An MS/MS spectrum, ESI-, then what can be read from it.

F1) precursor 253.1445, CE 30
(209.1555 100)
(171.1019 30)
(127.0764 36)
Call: Best ion formula, uncertain: C14H21O4-. The spectrum may be mixed. RT = 1114 s.
Fragment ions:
  127.0764 C7H11O2-
  171.1019 C9H15O3-
  209.1555 C13H21O2-

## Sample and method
Source: Caenorhabditis elegans
Instrument: Thermo Orbitrap ID-X Tribrid
Study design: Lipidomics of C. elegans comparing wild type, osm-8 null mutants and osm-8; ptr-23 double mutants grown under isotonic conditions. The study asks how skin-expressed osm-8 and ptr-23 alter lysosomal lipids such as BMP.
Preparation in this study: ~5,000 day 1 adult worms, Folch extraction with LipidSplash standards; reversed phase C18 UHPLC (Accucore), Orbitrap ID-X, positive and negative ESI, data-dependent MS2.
This injection: time: day 1 adult; genotype: osm-8(dr170) ptr-23(dr180) double mutant; medium: NGM plates with OP50, 51 mM NaCl; material: whole worms (day 1 adults); method: negative mode lipidomics, C18
Dataset: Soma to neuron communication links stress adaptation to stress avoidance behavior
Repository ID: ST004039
